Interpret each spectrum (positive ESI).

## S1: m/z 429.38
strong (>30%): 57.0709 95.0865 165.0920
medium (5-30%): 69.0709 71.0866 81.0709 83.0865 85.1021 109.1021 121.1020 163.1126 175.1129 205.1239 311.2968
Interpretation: Formula: undetermined. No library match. Retention time: 8.0 min.

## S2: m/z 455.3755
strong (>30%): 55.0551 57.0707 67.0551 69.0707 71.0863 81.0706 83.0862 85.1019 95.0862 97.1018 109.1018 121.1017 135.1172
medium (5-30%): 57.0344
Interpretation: Fragments with one fitting formula: 135.1172 C10H15+, 109.1018 C8H13+, 97.1018 C7H13+, 95.0862 C7H11+. Formula: undetermined. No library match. Retention time: 8.1 min.

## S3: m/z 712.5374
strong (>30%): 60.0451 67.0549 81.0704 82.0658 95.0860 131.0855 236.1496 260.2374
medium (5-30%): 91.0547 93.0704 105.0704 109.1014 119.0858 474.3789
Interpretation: Fragments with one fitting formula: 131.0855 C10H11+, 119.0858 C9H11+, 109.1014 C8H13+, 105.0704 C8H9+, 95.0860 C7H11+, 93.0704 C7H9+, 91.0547 C7H7+, 82.0658 C5H8N+, 81.0704 C6H9+, 67.0549 C5H7+. Formula: undetermined. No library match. Retention time: 8.1 min.

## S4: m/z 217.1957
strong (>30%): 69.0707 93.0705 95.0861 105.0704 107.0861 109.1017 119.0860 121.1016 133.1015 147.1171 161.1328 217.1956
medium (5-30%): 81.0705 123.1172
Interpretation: Fragments with one fitting formula: 161.1328 C12H17+, 147.1171 C11H15+, 133.1015 C10H13+, 123.1172 C9H15+, 119.0860 C9H11+, 109.1017 C8H13+, 107.0861 C8H11+, 105.0704 C8H9+, 95.0861 C7H11+, 93.0705 C7H9+, 81.0705 C6H9+. Formula: undetermined. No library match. Retention time: 8.1 min.

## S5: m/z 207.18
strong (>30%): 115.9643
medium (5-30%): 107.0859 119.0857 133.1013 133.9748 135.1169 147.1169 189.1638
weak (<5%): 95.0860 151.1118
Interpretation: Formula: undetermined. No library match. Retention time: 8.1 min.

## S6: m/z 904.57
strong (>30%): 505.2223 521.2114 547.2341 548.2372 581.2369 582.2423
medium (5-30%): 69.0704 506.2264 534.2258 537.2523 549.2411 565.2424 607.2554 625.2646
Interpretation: Fragments with one fitting formula: 69.0704 C5H9+. Formula: undetermined. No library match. Retention time: 8.2 min.

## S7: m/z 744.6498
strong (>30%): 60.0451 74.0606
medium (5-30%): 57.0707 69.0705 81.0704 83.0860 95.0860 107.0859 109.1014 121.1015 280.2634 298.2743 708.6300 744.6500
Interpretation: Fragments with one fitting formula: 109.1014 C8H13+, 107.0859 C8H11+, 95.0860 C7H11+, 83.0860 C6H11+, 81.0704 C6H9+, 74.0606 C3H8NO+, 69.0705 C5H9+. Formula: undetermined. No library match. Retention time: 8.1 min.

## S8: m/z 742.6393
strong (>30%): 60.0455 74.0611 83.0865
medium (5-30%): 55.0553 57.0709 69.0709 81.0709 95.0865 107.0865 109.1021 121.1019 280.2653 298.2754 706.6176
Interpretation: Formula: undetermined. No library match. Retention time: 8.0 min.

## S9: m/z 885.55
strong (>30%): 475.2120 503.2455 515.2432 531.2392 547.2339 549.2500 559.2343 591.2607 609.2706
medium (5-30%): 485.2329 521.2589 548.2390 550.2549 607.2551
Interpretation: Formula: undetermined. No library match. Retention time: 8.2 min.

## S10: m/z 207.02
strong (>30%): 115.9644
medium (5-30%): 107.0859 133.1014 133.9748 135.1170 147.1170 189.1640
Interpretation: Formula: undetermined. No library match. Retention time: 8.1 min.

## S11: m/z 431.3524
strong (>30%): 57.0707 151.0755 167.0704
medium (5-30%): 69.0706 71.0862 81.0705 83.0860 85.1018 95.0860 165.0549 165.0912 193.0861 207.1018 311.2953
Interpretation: Fragments with one fitting formula: 95.0860 C7H11+, 85.1018 C6H13+, 83.0860 C6H11+, 81.0705 C6H9+. Formula: undetermined. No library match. Retention time: 8.3 min.

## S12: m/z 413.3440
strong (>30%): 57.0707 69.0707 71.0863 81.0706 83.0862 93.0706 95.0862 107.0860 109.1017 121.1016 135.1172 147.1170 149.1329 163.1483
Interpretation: Fragments with one fitting formula: 163.1483 C12H19+, 149.1329 C11H17+, 147.1170 C11H15+, 135.1172 C10H15+, 109.1017 C8H13+, 107.0860 C8H11+, 95.0862 C7H11+, 83.0862 C6H11+. Formula: undetermined. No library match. Retention time: 8.1 min.

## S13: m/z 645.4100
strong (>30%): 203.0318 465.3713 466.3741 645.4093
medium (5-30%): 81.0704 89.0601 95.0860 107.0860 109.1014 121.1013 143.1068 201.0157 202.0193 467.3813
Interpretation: Fragments with one fitting formula: 143.1068 C8H15O2+, 109.1014 C8H13+, 107.0860 C8H11+, 95.0860 C7H11+, 89.0601 C4H9O2+, 81.0704 C6H9+. Formula: undetermined. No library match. Retention time: 8.0 min.

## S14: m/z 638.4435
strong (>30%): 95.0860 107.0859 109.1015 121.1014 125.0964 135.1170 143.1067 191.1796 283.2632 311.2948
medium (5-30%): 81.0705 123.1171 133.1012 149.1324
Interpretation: Fragments with one fitting formula: 149.1324 C11H17+, 143.1067 C8H15O2+, 135.1170 C10H15+, 133.1012 C10H13+, 125.0964 C8H13O+, 123.1171 C9H15+, 109.1015 C8H13+, 107.0859 C8H11+, 95.0860 C7H11+, 81.0705 C6H9+. Formula: undetermined. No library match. Retention time: 8.0 min.

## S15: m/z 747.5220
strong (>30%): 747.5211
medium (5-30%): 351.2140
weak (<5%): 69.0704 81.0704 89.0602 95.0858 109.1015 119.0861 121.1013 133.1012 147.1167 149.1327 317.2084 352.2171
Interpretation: Fragments with one fitting formula: 149.1327 C11H17+, 147.1167 C11H15+, 133.1012 C10H13+, 119.0861 C9H11+, 109.1015 C8H13+, 95.0858 C7H11+, 89.0602 C4H9O2+, 81.0704 C6H9+, 69.0704 C5H9+. Formula: undetermined. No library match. Retention time: 8.3 min.

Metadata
Species: Euphorbiaceae
Acquired on: Q-Exactive Plus
Preparation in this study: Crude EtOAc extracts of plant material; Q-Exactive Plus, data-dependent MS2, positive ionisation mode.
Sample: setting: New Caledonia; extract: ethyl acetate; method: Q-Exactive Plus, ddMS2, positive mode; material: plant crude extract
Project: New Caledonian Euphorbiaceae part1
